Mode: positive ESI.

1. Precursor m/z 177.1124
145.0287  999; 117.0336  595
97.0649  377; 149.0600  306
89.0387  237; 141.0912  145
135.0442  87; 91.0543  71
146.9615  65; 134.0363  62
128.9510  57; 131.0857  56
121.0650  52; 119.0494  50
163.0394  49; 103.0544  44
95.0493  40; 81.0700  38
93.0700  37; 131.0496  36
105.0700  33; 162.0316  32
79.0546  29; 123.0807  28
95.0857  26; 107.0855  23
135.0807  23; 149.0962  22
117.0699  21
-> C8H17O4+; most likely C8H16O4 as [M+H]+. No structure assigned. Some main peaks are unassigned, so the spectrum may be mixed. Elutes at 7.5 min.

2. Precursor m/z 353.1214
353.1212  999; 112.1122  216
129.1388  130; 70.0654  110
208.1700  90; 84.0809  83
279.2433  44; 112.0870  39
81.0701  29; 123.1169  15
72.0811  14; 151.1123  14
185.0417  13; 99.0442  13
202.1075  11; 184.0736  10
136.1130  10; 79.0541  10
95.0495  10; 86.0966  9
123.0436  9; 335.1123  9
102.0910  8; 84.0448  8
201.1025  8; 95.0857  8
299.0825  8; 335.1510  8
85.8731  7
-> Fragments with one fitting formula: 151.1123 C10H15O+, 129.1388 C7H17N2+, 123.1169 C9H15+, 112.1122 C7H14N+, 112.0870 C5H10N3+, 99.0442 C5H7O2+, 84.0809 C5H10N+, 81.0701 C6H9+, 72.0811 C4H10N+, 70.0654 C4H8N+. Candidate ion formulas, none certain: C13H17N6O6+, score 0.14. Elutes at 7.7 min.

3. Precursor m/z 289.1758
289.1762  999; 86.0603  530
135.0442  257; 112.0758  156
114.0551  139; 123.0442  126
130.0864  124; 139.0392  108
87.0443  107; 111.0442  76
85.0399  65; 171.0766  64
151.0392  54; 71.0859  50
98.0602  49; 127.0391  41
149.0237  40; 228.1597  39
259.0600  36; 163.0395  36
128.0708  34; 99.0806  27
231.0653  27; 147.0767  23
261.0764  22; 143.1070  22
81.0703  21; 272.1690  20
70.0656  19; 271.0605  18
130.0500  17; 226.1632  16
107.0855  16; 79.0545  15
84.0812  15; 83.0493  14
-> C13H25N2O5+; most likely C13H24N2O5 as [M+H]+. No structure assigned. Elutes at 8.1 min.
Annotated peaks: m/z 71.0859 C5H11+; m/z 85.0399 C3H5N2O+; m/z 86.0603 C4H8NO+; m/z 87.0443 C4H7O2+; m/z 98.0602 C5H8NO+; m/z 99.0806 C6H11O+; m/z 111.0442 C6H7O2+; m/z 112.0758 C6H10NO+; m/z 114.0551 C5H8NO2+; m/z 123.0442 C7H7O2+; m/z 127.0391 C6H7O3+; m/z 128.0708 C6H10NO2+; m/z 130.0864 C6H12NO2+; m/z 135.0442 C8H7O2+; m/z 139.0392 C7H7O3+; m/z 143.1070 C8H15O2+; m/z 147.0767 C5H11N2O3+; m/z 149.0237 C8H5O3+; m/z 151.0392 C8H7O3+; m/z 171.0766 C7H11N2O3+; m/z 228.1597 C12H22NO3+; m/z 289.1762 precursor

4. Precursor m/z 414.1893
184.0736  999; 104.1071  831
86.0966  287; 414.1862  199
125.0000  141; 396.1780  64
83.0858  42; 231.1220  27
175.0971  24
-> Tentatively the lipid LPC 8:1;O2 (C16H32NO9P, [M+H]+). Elutes at 8.0 min.
Annotated peaks: m/z 83.0858 C6H11+; m/z 86.0966 C5H12N+; m/z 104.1071 C5H14NO+; m/z 125.0000 C2H6O4P+; m/z 184.0736 C5H15NO4P+; m/z 396.1780 C16H31NO8P+; m/z 414.1862 precursor

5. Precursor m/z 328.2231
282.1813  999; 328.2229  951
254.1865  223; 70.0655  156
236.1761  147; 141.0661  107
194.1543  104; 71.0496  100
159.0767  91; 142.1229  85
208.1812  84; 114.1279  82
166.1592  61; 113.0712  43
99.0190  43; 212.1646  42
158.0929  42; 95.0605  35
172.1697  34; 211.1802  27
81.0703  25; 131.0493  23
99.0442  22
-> C16H30N3O4+; most likely C16H29N3O4 as [M+H]+. No structure assigned. Elutes at 8.9 min.
Annotated peaks: m/z 70.0655 C4H8N+; m/z 71.0496 C4H7O+; m/z 99.0190 C3H3N2O2+; m/z 113.0712 C5H9N2O+; m/z 114.1279 C7H16N+; m/z 141.0661 C6H9N2O2+; m/z 142.1229 C8H16NO+; m/z 158.0929 C6H12N3O2+; m/z 159.0767 C6H11N2O3+; m/z 166.1592 C11H20N+; m/z 194.1543 C12H20NO+; m/z 208.1812 C12H22N3+; m/z 212.1646 C12H22NO2+; m/z 236.1761 C13H22N3O+; m/z 254.1865 C13H24N3O2+; m/z 282.1813 C14H24N3O3+; m/z 328.2229 precursor

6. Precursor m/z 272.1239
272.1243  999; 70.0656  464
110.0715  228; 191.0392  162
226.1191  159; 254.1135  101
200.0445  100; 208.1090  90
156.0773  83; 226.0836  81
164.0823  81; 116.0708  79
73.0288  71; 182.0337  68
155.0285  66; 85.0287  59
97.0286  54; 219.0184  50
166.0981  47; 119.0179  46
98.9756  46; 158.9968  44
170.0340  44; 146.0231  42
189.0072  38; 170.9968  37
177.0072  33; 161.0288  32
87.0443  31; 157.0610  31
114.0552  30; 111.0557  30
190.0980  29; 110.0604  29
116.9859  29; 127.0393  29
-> Ion formula probably C11H18N3O5+. Elutes at 1.2 min.
Annotated peaks: m/z 70.0656 C4H8N+; m/z 73.0288 C3H5O2+; m/z 85.0287 C4H5O2+; m/z 87.0443 C4H7O2+; m/z 97.0286 C5H5O2+; m/z 110.0604 C6H8NO+; m/z 110.0715 C5H8N3+; m/z 111.0557 C5H7N2O+; m/z 114.0552 C5H8NO2+; m/z 116.0708 C5H10NO2+; m/z 127.0393 C6H7O3+; m/z 156.0773 C6H10N3O2+; m/z 157.0610 C6H9N2O3+; m/z 164.0823 C8H10N3O+; m/z 166.0981 C8H12N3O+; m/z 190.0980 C10H12N3O+; m/z 208.1090 C10H14N3O2+; m/z 226.1191 C10H16N3O3+; m/z 254.1135 C11H16N3O4+; m/z 272.1243 precursor

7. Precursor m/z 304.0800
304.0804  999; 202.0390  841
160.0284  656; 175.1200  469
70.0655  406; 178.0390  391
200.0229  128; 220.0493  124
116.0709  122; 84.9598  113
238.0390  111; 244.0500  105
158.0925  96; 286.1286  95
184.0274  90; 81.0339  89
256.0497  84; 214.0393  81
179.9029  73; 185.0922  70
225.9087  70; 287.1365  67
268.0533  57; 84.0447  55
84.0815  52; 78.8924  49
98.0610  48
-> C10H19KNO7+; most likely C10H19NO7 as [M+K]+. No structure assigned. Class: Carboxylic acids and derivatives. This ion alone may not settle the call. Elutes at 1.0 min.
Annotated peaks: m/z 70.0655 C4H8N+; m/z 81.0339 C5H5O+; m/z 84.0447 C4H6NO+; m/z 84.0815 C5H10N+; m/z 98.0610 C5H8NO+; m/z 116.0709 C5H10NO2+; m/z 160.0284 C8H9KO+•; m/z 304.0804 precursor

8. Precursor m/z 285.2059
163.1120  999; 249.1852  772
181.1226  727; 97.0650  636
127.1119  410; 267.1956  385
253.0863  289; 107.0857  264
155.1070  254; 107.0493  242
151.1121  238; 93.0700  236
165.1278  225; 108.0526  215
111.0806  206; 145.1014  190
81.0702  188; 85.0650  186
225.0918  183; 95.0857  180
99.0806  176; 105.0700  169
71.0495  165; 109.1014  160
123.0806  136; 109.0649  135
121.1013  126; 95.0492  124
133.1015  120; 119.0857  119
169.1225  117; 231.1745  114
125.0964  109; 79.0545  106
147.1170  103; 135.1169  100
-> Composition C16H29O4+; not identified further. Elutes at 9.1 min.
Annotated peaks: m/z 71.0495 C4H7O+; m/z 79.0545 C6H7+; m/z 81.0702 C6H9+; m/z 85.0650 C5H9O+; m/z 93.0700 C7H9+; m/z 95.0492 C6H7O+; m/z 95.0857 C7H11+; m/z 97.0650 C6H9O+; m/z 99.0806 C6H11O+; m/z 105.0700 C8H9+; m/z 107.0493 C7H7O+; m/z 107.0857 C8H11+; m/z 109.0649 C7H9O+; m/z 109.1014 C8H13+; m/z 111.0806 C7H11O+; m/z 119.0857 C9H11+; m/z 121.1013 C9H13+; m/z 123.0806 C8H11O+; m/z 125.0964 C8H13O+; m/z 127.1119 C8H15O+; m/z 133.1015 C10H13+; m/z 135.1169 C10H15+; m/z 145.1014 C11H13+; m/z 147.1170 C11H15+; m/z 151.1121 C10H15O+; m/z 155.1070 C9H15O2+; m/z 165.1278 C11H17O+; m/z 169.1225 C10H17O2+; m/z 181.1226 C11H17O2+; m/z 231.1745 C16H23O+; m/z 249.1852 C16H25O2+; m/z 267.1956 C16H27O3+

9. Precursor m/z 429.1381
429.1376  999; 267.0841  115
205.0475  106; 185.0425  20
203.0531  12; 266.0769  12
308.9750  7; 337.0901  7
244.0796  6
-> Tentatively COc1cc(C(O)C(O)CO)cc(OC)c1OC1OC(CO)C(O)C(O)C1O or a related isomer (C17H26O11, [M+Na]+). Class: Organooxygen compounds. Elutes at 1.3 min.
Annotated peaks: m/z 185.0425 C6H10NaO5+; m/z 203.0531 C6H12NaO6+; m/z 205.0475 C9H10NaO4+; m/z 266.0769 C11H15NaO6+•; m/z 267.0841 C11H16NaO6+; m/z 337.0901 C14H18NaO8+; m/z 429.1376 precursor
Possible structures for C17H26O11 [M+Na]+ (probability): COc1cc(C(O)C(O)CO)cc(OC)c1OC1OC(CO)C(O)C(O)C1O, p=68%; other, p=32%

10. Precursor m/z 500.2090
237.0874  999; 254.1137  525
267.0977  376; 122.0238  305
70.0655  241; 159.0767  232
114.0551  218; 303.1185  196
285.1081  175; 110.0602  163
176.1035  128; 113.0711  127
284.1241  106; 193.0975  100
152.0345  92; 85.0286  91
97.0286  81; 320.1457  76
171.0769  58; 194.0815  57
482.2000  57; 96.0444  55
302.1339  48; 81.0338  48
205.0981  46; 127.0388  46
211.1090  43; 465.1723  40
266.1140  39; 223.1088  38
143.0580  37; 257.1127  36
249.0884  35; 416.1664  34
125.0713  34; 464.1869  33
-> Ion formula probably C18H34N3O13+. Elutes at 1.2 min.
Annotated peaks: m/z 70.0655 C4H8N+; m/z 81.0338 C5H5O+; m/z 85.0286 C4H5O2+; m/z 96.0444 C5H6NO+; m/z 97.0286 C5H5O2+; m/z 110.0602 C6H8NO+; m/z 113.0711 C5H9N2O+; m/z 114.0551 C5H8NO2+; m/z 122.0238 C6H4NO2+; m/z 127.0388 C6H7O3+; m/z 152.0345 C7H6NO3+; m/z 159.0767 C6H11N2O3+; m/z 171.0769 C7H11N2O3+; m/z 176.1035 C6H14N3O3+; m/z 193.0975 C10H13N2O2+; m/z 194.0815 C10H12NO3+; m/z 205.0981 C11H13N2O2+; m/z 211.1090 C10H15N2O3+; m/z 237.0874 C11H13N2O4+; m/z 254.1137 C11H16N3O4+; m/z 267.0977 C12H15N2O5+; m/z 302.1339 C12H20N3O6+; m/z 303.1185 C12H19N2O7+; m/z 320.1457 C12H22N3O7+; m/z 482.2000 C18H32N3O12+

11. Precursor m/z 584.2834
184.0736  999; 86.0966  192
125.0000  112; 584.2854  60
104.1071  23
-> Candidate ion formulas, none certain: C30H43NNaO9+, score 0.51. The first would be C30H43NO9 as [M+Na]+. Under C30H43NNaO9+: fragment formulas: 184.0736 C10H11NNaO+, 86.0966 C5H12N+. Elutes at 9.0 min.

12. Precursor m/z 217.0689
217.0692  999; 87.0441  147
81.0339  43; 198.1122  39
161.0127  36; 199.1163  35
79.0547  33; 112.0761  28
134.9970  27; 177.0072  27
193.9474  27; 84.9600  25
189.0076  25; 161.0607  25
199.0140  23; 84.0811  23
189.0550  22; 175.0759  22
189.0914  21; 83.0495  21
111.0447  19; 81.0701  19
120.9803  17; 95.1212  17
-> Fragments with one fitting formula: 112.0761 C6H10NO+, 87.0441 C4H7O2+, 81.0339 C5H5O+, 79.0547 C6H7+. Elutes at 5.8 min.

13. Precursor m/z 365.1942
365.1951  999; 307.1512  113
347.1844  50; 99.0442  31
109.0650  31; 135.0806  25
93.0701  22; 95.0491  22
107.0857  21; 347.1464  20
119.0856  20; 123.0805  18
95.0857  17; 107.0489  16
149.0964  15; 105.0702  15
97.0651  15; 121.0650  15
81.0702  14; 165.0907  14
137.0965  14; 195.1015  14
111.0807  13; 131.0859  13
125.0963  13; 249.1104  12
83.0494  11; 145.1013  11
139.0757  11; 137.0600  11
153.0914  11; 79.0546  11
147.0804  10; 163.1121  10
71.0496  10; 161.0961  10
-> Ion formula probably C18H30NaO6+. Elutes at 8.9 min.
Annotated peaks: m/z 71.0496 C4H7O+; m/z 79.0546 C6H7+; m/z 81.0702 C6H9+; m/z 83.0494 C5H7O+; m/z 93.0701 C7H9+; m/z 95.0491 C6H7O+; m/z 95.0857 C7H11+; m/z 97.0651 C6H9O+; m/z 99.0442 C5H7O2+; m/z 105.0702 C8H9+; m/z 107.0489 C7H7O+; m/z 107.0857 C8H11+; m/z 109.0650 C7H9O+; m/z 111.0807 C7H11O+; m/z 119.0856 C9H11+; m/z 121.0650 C8H9O+; m/z 123.0805 C8H11O+; m/z 125.0963 C8H13O+; m/z 131.0859 C10H11+; m/z 135.0806 C9H11O+; m/z 137.0600 C8H9O2+; m/z 137.0965 C9H13O+; m/z 139.0757 C8H11O2+; m/z 145.1013 C11H13+; m/z 147.0804 C10H11O+; m/z 149.0964 C10H13O+; m/z 153.0914 C9H13O2+; m/z 161.0961 C11H13O+; m/z 163.1121 C11H15O+; m/z 165.0907 C10H13O2+; m/z 195.1015 C11H15O3+; m/z 249.1104 C12H18NaO4+; m/z 307.1512 C15H24NaO5+; m/z 347.1844 C18H28NaO5+; m/z 365.1951 precursor

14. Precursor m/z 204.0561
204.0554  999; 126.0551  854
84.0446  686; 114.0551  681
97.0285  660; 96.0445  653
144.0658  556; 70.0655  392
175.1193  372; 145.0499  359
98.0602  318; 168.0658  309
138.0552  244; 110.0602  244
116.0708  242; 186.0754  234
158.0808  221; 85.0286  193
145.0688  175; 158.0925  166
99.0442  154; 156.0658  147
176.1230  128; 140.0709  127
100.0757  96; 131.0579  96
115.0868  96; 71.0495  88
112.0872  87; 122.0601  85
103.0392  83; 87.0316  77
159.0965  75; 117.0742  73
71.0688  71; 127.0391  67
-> Fragments with one fitting formula: 156.0658 C7H10NO3+, 144.0658 C6H10NO3+, 140.0709 C7H10NO2+, 127.0391 C6H7O3+, 126.0551 C6H8NO2+, 112.0872 C5H10N3+. Elutes at 1.1 min.

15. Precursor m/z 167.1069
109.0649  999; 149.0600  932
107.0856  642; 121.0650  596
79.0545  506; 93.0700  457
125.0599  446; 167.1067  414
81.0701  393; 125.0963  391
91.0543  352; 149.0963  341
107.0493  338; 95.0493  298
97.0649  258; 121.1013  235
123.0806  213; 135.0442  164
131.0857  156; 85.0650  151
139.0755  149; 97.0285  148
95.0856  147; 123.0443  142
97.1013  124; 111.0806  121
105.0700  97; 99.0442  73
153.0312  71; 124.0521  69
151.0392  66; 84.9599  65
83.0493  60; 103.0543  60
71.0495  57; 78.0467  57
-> C10H15O2+; most likely C10H14O2 as [M+H]+. No structure assigned. Elutes at 7.7 min.
Annotated peaks: m/z 71.0495 C4H7O+; m/z 79.0545 C6H7+; m/z 81.0701 C6H9+; m/z 83.0493 C5H7O+; m/z 85.0650 C5H9O+; m/z 91.0543 C7H7+; m/z 93.0700 C7H9+; m/z 95.0493 C6H7O+; m/z 95.0856 C7H11+; m/z 97.0285 C5H5O2+; m/z 97.0649 C6H9O+; m/z 97.1013 C7H13+; m/z 99.0442 C5H7O2+; m/z 103.0543 C8H7+; m/z 105.0700 C8H9+; m/z 107.0493 C7H7O+; m/z 107.0856 C8H11+; m/z 109.0649 C7H9O+; m/z 111.0806 C7H11O+; m/z 121.0650 C8H9O+; m/z 121.1013 C9H13+; m/z 123.0443 C7H7O2+; m/z 123.0806 C8H11O+; m/z 125.0599 C7H9O2+; m/z 125.0963 C8H13O+; m/z 131.0857 C10H11+; m/z 139.0755 C8H11O2+; m/z 149.0963 C10H13O+; m/z 167.1067 precursor

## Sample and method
Organism: Solanum lycopersicum
Acquired on: Q Exactive
Study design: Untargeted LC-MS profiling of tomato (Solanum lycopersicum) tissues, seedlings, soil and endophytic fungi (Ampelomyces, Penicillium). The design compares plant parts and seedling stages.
Sample: method: Scherzo column, positive ESI, Q Exactive; extract: methanol-water (1:1); material: Placenta
Title: Tomato Endophyte Positive Mode
